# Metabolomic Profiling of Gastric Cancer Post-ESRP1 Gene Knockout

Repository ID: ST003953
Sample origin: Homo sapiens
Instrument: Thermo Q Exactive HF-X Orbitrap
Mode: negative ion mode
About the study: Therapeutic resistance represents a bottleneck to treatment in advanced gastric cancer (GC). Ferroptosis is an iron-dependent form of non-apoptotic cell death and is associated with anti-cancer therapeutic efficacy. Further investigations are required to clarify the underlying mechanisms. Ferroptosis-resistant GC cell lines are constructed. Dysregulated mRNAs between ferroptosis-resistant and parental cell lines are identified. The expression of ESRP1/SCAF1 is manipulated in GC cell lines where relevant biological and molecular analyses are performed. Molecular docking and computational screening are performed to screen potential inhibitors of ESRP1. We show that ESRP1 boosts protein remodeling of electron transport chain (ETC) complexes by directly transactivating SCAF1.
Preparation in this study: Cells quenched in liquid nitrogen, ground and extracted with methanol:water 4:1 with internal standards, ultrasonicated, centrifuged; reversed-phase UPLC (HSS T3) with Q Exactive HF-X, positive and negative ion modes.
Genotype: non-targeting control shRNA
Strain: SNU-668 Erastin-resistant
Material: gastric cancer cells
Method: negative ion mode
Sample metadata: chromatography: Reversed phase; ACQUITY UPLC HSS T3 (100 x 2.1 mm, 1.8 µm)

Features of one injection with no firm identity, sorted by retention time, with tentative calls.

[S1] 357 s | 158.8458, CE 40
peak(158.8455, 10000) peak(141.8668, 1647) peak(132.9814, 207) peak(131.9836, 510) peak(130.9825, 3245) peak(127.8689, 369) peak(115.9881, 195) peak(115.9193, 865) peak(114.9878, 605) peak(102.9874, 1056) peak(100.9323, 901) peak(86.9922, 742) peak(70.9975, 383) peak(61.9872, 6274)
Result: Reads as inorganic or metal-containing ion. The spectrum may be mixed.

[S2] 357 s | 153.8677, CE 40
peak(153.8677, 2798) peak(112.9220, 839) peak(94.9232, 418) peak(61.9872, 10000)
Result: Reads as inorganic or metal-containing ion. A better scan would help confirm this.

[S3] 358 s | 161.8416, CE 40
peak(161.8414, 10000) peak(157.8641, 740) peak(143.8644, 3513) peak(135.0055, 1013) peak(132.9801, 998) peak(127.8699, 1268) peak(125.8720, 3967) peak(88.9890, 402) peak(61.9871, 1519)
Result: Reads as inorganic or metal-containing ion.

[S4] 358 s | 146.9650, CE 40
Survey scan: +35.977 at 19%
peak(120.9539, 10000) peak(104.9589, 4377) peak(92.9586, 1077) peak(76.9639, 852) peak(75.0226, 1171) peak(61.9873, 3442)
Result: Reads as inorganic or metal-containing ion.

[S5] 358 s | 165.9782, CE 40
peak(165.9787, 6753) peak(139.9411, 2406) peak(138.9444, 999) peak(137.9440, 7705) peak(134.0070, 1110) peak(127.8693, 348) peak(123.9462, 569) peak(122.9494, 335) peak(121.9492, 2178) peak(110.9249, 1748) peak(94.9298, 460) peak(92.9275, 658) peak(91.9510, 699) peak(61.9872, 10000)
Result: Reads as inorganic or metal-containing ion. The spectrum may be mixed.

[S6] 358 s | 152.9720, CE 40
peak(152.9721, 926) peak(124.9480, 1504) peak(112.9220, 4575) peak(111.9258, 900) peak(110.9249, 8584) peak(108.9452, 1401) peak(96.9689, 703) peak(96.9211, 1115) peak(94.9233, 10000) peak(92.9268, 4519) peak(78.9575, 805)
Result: Reads as inorganic or metal-containing ion. The spectrum may be mixed.

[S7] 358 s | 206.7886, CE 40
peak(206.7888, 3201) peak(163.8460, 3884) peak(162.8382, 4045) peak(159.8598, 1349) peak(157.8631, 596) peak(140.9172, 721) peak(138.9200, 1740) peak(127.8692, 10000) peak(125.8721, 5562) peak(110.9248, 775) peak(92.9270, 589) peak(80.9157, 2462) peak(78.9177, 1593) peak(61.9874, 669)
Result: Reads as inorganic or metal-containing ion. The spectrum may be mixed.

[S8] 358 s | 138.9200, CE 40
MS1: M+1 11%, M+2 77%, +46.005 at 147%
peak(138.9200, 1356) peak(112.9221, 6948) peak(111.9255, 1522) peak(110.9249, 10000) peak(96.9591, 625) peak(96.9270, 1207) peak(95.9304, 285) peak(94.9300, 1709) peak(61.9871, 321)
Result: Reads as inorganic or metal-containing ion.

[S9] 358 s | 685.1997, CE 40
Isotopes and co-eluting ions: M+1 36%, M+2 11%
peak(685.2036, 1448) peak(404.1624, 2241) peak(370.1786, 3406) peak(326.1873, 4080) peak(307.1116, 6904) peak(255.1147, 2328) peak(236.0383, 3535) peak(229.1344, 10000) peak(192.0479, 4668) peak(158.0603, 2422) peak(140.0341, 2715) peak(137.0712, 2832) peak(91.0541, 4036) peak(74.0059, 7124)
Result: Ion formula probably C32H37N4O9S2-.
Assigned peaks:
- 74.0059 C2H4NS-
- 91.0541 C7H7-
- 137.0712 C7H9N2O-
- 140.0341 C6H6NO3-
- 158.0603 C10H8NO-
- 192.0479 C10H10NOS-
- 255.1147 C12H19N2O2S-
- 307.1116 C11H19N2O8-
- 326.1873 C16H28N3O2S-
- 685.2036 precursor

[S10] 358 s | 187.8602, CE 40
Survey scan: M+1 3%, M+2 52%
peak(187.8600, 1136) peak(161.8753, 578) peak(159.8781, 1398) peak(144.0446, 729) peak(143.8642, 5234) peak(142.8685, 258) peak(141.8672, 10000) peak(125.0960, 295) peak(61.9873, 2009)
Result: Reads as inorganic or metal-containing ion.

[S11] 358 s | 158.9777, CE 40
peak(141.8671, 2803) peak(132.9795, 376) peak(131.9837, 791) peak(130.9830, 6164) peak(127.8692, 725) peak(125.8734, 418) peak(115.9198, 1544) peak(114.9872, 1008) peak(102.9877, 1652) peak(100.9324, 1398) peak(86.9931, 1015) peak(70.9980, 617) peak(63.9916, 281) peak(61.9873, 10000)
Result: Reads as inorganic or metal-containing ion. The spectrum may be mixed.

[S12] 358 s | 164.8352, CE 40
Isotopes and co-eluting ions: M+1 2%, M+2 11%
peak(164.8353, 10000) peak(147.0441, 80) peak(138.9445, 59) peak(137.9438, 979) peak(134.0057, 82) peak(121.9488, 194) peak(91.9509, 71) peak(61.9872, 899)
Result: Reads as inorganic or metal-containing ion.

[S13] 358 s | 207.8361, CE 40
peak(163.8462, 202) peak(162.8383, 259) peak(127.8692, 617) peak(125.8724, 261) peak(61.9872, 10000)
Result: Reads as inorganic or metal-containing ion.

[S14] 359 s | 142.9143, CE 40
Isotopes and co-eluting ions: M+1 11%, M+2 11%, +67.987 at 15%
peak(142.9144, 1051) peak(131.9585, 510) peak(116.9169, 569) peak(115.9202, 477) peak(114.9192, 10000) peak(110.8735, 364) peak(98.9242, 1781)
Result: Reads as inorganic or metal-containing ion.

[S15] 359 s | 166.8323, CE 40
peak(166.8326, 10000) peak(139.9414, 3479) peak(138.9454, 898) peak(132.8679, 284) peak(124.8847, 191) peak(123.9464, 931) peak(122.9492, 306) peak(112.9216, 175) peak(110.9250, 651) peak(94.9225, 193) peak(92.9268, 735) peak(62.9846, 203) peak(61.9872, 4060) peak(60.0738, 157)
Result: Reads as inorganic or metal-containing ion.

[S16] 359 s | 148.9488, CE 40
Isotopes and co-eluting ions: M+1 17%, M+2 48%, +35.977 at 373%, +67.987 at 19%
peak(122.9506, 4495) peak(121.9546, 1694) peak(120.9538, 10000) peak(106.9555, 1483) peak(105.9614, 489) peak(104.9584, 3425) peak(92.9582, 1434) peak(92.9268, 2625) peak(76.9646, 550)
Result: Reads as inorganic or metal-containing ion.

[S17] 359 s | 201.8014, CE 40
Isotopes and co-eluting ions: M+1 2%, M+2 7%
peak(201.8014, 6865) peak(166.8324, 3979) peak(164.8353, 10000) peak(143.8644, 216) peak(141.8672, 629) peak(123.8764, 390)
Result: Reads as inorganic or metal-containing ion.

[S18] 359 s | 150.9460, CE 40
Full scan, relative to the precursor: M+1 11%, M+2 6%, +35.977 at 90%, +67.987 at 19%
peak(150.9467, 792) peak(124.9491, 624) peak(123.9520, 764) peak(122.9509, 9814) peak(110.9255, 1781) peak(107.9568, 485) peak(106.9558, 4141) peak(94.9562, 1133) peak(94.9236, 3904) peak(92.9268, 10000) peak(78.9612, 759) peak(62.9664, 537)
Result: Reads as inorganic or metal-containing ion.

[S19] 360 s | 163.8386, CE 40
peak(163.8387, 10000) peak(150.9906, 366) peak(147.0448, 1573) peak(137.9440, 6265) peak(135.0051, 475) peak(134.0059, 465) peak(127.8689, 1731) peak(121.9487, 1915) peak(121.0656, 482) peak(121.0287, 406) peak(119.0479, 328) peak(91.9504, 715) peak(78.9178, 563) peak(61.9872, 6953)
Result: Reads as inorganic or metal-containing ion.

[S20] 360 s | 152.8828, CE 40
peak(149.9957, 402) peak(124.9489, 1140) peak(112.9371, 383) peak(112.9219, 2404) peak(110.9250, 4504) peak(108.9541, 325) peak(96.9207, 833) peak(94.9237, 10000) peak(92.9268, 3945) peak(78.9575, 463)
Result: Reads as inorganic or metal-containing ion.

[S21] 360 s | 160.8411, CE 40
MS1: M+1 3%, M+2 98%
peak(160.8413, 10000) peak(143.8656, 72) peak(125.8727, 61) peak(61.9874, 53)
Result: Reads as inorganic or metal-containing ion. A better scan would help confirm this.

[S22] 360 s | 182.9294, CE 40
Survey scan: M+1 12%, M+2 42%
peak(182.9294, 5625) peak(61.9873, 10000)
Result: Reads as inorganic or metal-containing ion. A better scan would help confirm this.

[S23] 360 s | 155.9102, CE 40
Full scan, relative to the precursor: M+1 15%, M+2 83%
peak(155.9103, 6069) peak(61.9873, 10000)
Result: Reads as inorganic or metal-containing ion.

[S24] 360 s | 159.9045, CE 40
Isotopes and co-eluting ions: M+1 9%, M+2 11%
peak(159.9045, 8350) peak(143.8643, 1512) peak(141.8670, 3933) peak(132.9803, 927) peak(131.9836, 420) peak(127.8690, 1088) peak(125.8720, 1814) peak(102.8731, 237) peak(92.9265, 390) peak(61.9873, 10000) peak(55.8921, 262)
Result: Reads as inorganic or metal-containing ion.

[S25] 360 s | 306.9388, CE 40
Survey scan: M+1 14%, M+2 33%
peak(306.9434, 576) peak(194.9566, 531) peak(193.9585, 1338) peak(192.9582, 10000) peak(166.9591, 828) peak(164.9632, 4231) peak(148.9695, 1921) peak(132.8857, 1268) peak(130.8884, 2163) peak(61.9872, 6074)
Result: Reads as inorganic or metal-containing ion.

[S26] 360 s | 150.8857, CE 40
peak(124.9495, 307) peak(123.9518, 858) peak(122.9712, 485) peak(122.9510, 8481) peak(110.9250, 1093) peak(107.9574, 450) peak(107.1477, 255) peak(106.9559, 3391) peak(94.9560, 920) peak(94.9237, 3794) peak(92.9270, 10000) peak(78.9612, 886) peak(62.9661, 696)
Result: Reads as inorganic or metal-containing ion. The spectrum may be mixed.

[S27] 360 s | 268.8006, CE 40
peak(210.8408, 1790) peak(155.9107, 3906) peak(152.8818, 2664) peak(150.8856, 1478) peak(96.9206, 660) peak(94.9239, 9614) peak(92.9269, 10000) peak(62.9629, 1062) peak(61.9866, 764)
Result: Reads as inorganic or metal-containing ion.

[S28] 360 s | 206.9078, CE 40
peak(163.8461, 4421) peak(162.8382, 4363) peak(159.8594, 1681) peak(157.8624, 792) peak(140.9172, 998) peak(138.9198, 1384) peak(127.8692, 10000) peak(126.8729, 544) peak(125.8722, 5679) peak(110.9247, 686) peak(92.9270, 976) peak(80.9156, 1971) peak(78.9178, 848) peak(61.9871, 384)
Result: Reads as inorganic or metal-containing ion. The spectrum may be mixed.

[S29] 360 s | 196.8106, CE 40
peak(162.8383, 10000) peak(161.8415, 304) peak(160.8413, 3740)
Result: Reads as inorganic or metal-containing ion.
